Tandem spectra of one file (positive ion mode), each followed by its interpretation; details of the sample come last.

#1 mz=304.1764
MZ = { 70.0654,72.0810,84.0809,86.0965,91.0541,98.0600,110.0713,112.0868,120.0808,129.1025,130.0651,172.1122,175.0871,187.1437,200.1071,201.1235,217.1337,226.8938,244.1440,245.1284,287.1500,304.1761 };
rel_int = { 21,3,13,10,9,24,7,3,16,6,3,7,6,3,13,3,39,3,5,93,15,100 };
ann = ["C4H8N+","","C5H10N+","C5H12N+","C7H7+","C5H8NO+","C5H8N3+","","C8H10N+","C6H13N2O+","","C12H14N+","C10H11N2O+","","C13H14NO+","","C13H17N2O+","","C14H18N3O+","C14H17N2O2+","C15H19N4O2+","precursor"]
Assignment: Tentatively N=C(N)NCCCC1NC(=O)C(Cc2ccccc2)NC1=O or a related isomer (C15H21N5O2, [M+H]+). Class: Carboxylic acids and derivatives. It comes off at 7.4 min.
Possible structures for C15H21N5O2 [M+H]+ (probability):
  N=C(N)NCCCC1NC(=O)C(Cc2ccccc2)NC1=O: 0.54
  CC1(CCNC(=N)N)NC(=O)C(Cc2ccccc2)NC1=O (in silico): 0.03
  not listed: 0.43

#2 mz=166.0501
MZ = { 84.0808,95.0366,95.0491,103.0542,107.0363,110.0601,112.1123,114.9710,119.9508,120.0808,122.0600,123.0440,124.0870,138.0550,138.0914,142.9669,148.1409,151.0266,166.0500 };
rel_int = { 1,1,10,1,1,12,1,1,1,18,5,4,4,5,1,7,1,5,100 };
ann = ["","","C6H7O+","","","C6H8NO+","","","","","C7H8NO+","C7H7O2+","","C7H8NO2+","","","","C7H5NO3+•","precursor"]
Assignment: Likely formula C8H7NO3 ([M+H]+, ion C8H8NO3+). It comes off at 7.4 min.
Possible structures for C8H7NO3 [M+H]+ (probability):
  Coixol, COc1ccc2nc(O)oc2c1: 0.44
  5-methoxy-3H-1,3-benzoxazol-2-one, COc1ccc2oc(=O)[nH]c2c1: 0.11
  not listed: 0.45

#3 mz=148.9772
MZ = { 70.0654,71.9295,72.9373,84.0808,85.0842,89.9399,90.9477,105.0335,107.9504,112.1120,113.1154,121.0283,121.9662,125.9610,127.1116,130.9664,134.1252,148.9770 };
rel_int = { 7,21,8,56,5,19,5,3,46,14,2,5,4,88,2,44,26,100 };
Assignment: Probably not a sample metabolite as such: iron adduct ion, FeC2H7NO3+. It comes off at 7.4 min.

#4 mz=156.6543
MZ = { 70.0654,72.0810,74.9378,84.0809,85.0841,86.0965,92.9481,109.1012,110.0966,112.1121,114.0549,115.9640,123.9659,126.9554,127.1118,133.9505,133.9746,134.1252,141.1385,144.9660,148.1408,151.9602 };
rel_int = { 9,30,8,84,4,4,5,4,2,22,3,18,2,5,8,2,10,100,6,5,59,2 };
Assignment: No annotation. It comes off at 7.4 min.

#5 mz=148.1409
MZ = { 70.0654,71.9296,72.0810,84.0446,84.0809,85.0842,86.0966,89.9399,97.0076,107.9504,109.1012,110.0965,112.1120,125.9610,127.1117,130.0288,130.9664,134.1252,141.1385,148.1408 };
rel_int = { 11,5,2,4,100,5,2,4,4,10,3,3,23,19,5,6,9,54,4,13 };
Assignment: Unassigned. It comes off at 7.4 min.

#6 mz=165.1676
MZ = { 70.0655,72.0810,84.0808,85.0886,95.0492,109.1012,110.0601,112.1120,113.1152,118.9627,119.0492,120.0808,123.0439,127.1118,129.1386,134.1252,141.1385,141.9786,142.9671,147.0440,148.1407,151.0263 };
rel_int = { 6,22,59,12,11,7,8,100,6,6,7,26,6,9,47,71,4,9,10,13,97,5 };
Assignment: Mass differences fit NH3 to 148.1407, CH5N to 134.1252. It comes off at 7.4 min.

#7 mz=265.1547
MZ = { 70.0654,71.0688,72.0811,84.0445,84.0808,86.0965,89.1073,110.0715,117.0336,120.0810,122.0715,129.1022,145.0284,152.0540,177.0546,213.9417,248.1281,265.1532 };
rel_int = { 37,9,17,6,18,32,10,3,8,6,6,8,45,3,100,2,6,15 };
ann = ["C4H8N+","","C4H10N+","C4H6NO+","C5H10N+","C5H12N+","C4H13N2+","","C8H5O+","C8H10N+","","C6H13N2O+","C9H5O2+","","C10H9O3+ feruloyl acylium","","C14H18NO3+","precursor"]
Assignment: Likely Feruloylputrescine, COc1cc(C=CC(=O)NCCCCN)ccc1O (C14H20N2O3, [M+H]+). Class: Cinnamic acids and derivatives. It comes off at 7.5 min.
Possible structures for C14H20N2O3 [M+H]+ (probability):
  Feruloylputrescine, COc1cc(C=CC(=O)NCCCCN)ccc1O: 0.82
  COc1ccc(C=CC(=O)NCCCCN)cc1O: 0.06
  not listed: 0.12

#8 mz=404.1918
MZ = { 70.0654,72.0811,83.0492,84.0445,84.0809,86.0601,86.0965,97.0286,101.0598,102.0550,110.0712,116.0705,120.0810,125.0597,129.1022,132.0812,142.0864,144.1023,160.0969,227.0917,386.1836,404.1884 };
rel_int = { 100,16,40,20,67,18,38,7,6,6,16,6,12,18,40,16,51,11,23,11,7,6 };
ann = ["C4H8N+","C4H10N+","C5H7O+","C4H6NO+","C5H10N+","C4H8NO+","C5H12N+","C5H5O2+","C5H9O2+","C4H8NO2+","C5H8N3+","C5H10NO2+","C8H10N+","C7H9O2+","C6H13N2O+","C9H10N+","C7H12NO2+","C7H14NO2+","C7H14NO3+","","C19H24N5O4+","precursor"]
Assignment: Ion formula probably C19H26N5O5+. This ion alone may not settle the call. It comes off at 7.5 min.

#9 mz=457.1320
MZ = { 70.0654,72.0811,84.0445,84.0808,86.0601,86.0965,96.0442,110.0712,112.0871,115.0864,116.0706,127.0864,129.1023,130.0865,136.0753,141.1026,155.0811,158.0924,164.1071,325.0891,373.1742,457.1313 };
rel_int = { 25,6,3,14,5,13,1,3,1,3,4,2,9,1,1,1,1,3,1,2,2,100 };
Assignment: Small ions: 164.1071 C10H14NO+, 158.0924 C6H12N3O2+, 116.0706 C5H10NO2+, 115.0864 C5H11N2O+, 110.0712 C5H8N3+, 86.0965 C5H12N+, 86.0601 C4H8NO+, 84.0808 C5H10N+, 84.0445 C4H6NO+, 72.0811 C4H10N+, 70.0654 C4H8N+. Commonly read as 86.0965 (leucine or isoleucine immonium), 84.0808 (lysine or pipecolate immonium), 70.0654 (proline immonium), though other structures fit. Candidate ion formulas, none certain: C16H21N6O10+ (score 0.36, explains 96%). It comes off at 7.5 min.

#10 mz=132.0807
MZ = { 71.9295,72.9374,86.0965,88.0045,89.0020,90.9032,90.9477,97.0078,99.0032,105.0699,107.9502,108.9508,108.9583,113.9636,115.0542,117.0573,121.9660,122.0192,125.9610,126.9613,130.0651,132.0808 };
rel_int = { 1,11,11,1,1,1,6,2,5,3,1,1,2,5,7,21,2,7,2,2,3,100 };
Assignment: Ion formula C9H10N+; adduct and structure open. It comes off at 7.5 min.

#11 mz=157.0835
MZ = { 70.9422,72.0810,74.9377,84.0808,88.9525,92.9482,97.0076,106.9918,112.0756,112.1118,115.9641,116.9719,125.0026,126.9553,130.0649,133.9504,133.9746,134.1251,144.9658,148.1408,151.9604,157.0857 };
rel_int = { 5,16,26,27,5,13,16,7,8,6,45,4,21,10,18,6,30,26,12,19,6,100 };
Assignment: Small ions: 84.0808 C5H10N+. Commonly read as 84.0808 (lysine or pipecolate immonium), though other structures fit. It comes off at 7.5 min.

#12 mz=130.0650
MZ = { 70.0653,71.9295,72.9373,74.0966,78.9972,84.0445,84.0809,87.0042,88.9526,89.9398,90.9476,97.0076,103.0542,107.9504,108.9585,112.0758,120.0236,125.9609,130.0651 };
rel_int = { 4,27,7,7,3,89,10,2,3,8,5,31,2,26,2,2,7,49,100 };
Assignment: Ion formula C9H8N+; adduct and structure open. This scan alone may not settle the call. Some main peaks are unassigned, so the spectrum may be mixed. It comes off at 7.5 min.

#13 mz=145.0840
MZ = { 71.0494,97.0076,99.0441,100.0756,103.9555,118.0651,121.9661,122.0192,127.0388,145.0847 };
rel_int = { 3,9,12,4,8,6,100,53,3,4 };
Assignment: Ion formula probably C10H10N+. The selected precursor is its M+1 isotope peak. It comes off at 7.6 min.

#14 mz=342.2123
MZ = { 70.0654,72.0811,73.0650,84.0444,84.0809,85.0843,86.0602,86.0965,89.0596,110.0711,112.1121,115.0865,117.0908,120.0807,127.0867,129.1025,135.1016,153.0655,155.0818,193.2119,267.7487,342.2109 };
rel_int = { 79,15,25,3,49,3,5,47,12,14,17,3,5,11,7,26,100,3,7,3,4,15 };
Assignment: Small ions: 135.1016 C6H15O3+, 129.1025 C6H13N2O+, 127.0867 C6H11N2O+, 120.0807 C8H10N+, 112.1121 C7H14N+, 110.0711 C5H8N3+, 89.0596 C4H9O2+, 86.0965 C5H12N+, 84.0809 C5H10N+, 73.0650 C4H9O+, 72.0811 C4H10N+, 70.0654 C4H8N+. Commonly read as 86.0965 (leucine or isoleucine immonium), 84.0809 (lysine or pipecolate immonium), 70.0654 (proline immonium), though other structures fit. Candidate ion formulas, none certain: C14H32NO8+ (score 0.40, explains 74%). It comes off at 7.6 min.

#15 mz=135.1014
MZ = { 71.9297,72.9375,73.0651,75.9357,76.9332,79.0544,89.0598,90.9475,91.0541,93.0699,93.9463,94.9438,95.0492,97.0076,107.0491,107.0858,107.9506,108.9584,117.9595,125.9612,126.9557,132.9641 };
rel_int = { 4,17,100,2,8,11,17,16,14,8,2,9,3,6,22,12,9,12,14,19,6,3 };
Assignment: Likely formula C6H14O3 ([M+H]+, ion C6H15O3+). It comes off at 7.6 min.

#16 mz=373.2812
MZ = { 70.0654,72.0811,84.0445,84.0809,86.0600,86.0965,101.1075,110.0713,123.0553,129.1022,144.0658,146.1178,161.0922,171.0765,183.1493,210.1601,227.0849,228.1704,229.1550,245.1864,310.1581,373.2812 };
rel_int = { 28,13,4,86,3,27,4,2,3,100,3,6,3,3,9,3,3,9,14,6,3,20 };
ann = ["C4H8N+","C4H10N+","C4H6NO+","C5H10N+","","C5H12N+","C5H13N2+","","","C6H13N2O+","","C7H16NO2+","","","C10H19N2O+","","","C11H22N3O2+","C11H21N2O3+","C12H25N2O3+","","precursor"]
Assignment: Tentatively Lys-Ile-Leu, CCC(C)C(NC(=O)C(N)CCCCN)C(=O)NC(CC(C)C)C(=O)O or a related isomer (C18H36N4O4, [M+H]+). Class: Polypeptides. It comes off at 7.6 min.

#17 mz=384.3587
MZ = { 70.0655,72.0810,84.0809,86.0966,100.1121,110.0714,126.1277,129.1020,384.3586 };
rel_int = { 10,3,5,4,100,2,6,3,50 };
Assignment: Candidate ion formulas, none certain: C22H46N3O2+ (score 0.84, explains 100%). If right, neutral C22H45N3O2, [M+H]+. Assuming C22H46N3O2+: fragment formulas: 126.1277 C8H16N+, 100.1121 C6H14N+, 84.0809 C5H10N+, 70.0655 C4H8N+. It comes off at 7.6 min.

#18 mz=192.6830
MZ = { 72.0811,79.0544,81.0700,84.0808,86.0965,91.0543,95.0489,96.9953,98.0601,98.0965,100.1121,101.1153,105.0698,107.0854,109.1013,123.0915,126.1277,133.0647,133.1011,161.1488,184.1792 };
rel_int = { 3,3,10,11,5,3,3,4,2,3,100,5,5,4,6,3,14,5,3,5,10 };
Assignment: Not annotated. It comes off at 7.6 min.

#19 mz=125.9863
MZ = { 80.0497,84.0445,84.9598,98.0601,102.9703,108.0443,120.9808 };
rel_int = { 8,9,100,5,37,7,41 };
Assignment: Probably not a sample metabolite as such: calcium adduct ion, CaC3H4NO2+. It comes off at 7.7 min.

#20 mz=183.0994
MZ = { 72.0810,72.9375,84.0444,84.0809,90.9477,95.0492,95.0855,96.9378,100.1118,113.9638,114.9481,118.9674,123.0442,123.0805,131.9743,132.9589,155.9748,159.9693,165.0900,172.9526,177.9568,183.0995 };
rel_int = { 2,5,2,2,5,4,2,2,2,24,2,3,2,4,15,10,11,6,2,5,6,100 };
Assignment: Ion formula probably C6H11N6O+. This scan alone may not settle the call. It comes off at 7.7 min.

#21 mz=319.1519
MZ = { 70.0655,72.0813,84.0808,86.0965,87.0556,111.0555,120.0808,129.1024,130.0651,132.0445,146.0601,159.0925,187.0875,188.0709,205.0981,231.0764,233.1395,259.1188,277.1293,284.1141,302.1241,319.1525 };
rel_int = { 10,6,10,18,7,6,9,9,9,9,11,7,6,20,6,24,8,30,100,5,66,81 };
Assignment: Candidate ion formulas, none certain: C14H19N6O3+ (score 0.82, explains 100%). If right, neutral C14H18N6O3, [M+H]+. Assuming C14H19N6O3+: fragments: 302.1241 C14H16N5O3+, 284.1141 C14H14N5O2+, 277.1293 C13H17N4O3+, 259.1188 C13H15N4O2+, 233.1395 C12H17N4O+, 231.0764 C12H11N2O3+, 205.0981 C11H13N2O2+, 188.0709 C11H10NO2+, 187.0875 C11H11N2O+, 159.0925 C10H11N2+, 146.0601 C9H8NO+, 132.0445 C8H6NO+, 130.0651 C9H8N+, 129.1024 C6H13N2O+, 120.0808 C8H10N+, 111.0555 C5H7N2O+, 87.0556 C3H7N2O+, 86.0965 C5H12N+, 84.0808 C5H10N+, 72.0813 C4H10N+, 70.0655 C4H8N+. It comes off at 7.7 min.

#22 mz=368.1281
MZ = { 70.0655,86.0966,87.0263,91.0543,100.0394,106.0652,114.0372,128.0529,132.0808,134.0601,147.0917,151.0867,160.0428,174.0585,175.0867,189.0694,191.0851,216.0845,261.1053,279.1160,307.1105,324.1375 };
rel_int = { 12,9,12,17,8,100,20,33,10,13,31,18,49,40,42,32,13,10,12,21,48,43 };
ann = ["C4H8N+","C5H12N+","C4H7S+","C7H7+","C4H6NO2+","C7H8N+","C5H8NS+","C6H10NS+","C9H10N+","C8H8NO+","C9H11N2+","C8H11N2O+","C6H10NO2S+","C7H12NO2S+","C10H11N2O+","","","C13H14NS+","C14H17N2OS+","C14H19N2O2S+","C15H19N2O3S+","C15H22N3O3S+"]
Assignment: Tentatively CC1(C)SC(C(NC(=O)C(N)c2ccccc2)C(=O)O)NC1C(=O)O or a related isomer (C16H21N3O5S, [M+H]+). Class: Carboxylic acids and derivatives. It comes off at 7.8 min.
Possible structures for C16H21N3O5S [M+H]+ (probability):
  CC1(C)SC(C(NC(=O)C(N)c2ccccc2)C(=O)O)NC1C(=O)O: 0.60
  not listed: 0.40

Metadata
Instrument: Q Exactive
Run type: pooled QC
Method: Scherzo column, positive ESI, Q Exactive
Dataset: Tomato Endophyte Positive Mode
